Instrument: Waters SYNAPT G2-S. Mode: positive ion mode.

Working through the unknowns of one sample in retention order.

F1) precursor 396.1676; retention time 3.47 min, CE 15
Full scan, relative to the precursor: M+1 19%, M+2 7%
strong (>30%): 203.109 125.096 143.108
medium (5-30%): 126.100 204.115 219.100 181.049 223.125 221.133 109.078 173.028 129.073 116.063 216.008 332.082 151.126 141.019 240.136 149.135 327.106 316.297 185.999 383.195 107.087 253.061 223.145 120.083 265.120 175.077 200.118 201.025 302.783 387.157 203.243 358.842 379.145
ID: Best ion formula, uncertain: C16H30NO8S+. A better scan would help confirm this.
Fragment ions: 107.087: C8H11+ | 120.083: C5H14NS+ | 125.096: C8H13O+ | 129.073: C7H13S+ | 141.019: C6H5O4+ | 143.108: C8H15O2+ | 175.077: C11H11O2+ | 181.049: C9H9O4+ | 203.109: C10H19O2S+ | 219.100: C13H15O3+ | 379.145: C16H27O8S+ loss of NH3

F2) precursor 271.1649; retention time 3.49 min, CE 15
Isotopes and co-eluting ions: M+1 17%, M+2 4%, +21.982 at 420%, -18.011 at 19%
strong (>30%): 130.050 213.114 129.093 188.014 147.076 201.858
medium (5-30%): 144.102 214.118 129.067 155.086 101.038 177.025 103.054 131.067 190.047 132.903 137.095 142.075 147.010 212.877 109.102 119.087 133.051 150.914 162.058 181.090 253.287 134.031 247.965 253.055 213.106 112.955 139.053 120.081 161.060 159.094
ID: By mass alone: 147.076 C5H11N2O3+, 130.050 C5H8NO3+, 120.081 C8H10N+, 119.087 C9H11+, 109.102 C8H13+.

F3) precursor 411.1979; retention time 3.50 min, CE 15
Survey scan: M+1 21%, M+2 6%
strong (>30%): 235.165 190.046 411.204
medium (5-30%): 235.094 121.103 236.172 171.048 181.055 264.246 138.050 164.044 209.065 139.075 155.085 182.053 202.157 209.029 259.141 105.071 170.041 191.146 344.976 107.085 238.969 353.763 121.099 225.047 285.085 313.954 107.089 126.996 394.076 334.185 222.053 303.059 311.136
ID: Precursor loses C6H8O6 to 235.165. By mass alone: 155.085 C12H11+.

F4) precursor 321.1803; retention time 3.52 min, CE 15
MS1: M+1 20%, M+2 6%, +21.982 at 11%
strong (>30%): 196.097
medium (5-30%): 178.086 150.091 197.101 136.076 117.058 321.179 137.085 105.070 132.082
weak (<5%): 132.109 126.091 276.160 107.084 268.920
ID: Best ion formula, uncertain: C17H25N2O4+. The call may need more than this one scan.
Fragment ions: 105.070: C8H9+ | 126.091: C7H12NO+ | 132.082: C9H10N+ | 136.076: C8H10NO+ | 150.091: C9H12NO+ | 178.086: C10H12NO2+ | 196.097: C10H14NO3+ | 321.179: precursor

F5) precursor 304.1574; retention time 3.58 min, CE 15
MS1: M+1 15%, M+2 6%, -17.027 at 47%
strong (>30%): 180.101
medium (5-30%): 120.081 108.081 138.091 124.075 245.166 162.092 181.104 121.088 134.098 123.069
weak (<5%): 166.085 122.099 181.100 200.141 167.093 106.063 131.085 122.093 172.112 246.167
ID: Candidate ion formulas, none certain: C14H26NO4S+ 0.59. If right, neutral C14H25NO4S, [M+H]+. If C14H26NO4S+: assigned ions: 180.101 C10H14NO2+, 166.085 C9H12NO2+, 162.092 C10H12NO+, 138.091 C8H12NO+, 134.098 C9H12N+, 124.075 C7H10NO+, 120.081 C8H10N+, 108.081 C7H10N+.

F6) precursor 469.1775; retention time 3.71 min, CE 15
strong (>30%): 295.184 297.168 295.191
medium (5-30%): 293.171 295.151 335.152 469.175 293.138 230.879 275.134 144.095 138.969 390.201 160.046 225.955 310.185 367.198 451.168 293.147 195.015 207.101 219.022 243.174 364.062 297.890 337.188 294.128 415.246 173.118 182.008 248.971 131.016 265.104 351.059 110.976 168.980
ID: Not annotated. The spectrum may be mixed.

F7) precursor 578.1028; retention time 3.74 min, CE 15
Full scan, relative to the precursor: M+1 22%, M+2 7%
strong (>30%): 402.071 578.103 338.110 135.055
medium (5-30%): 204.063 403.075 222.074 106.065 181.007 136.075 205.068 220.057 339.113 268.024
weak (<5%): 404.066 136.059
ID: Precursor loses C6H8O6 to 402.071. By mass alone: 106.065 C7H8N+.

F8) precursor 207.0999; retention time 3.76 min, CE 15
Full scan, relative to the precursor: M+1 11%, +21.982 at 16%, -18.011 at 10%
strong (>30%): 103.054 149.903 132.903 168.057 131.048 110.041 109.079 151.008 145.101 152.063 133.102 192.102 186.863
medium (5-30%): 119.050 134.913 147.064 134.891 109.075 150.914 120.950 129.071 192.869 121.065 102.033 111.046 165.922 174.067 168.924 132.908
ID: By mass alone: 145.101 C11H13+.
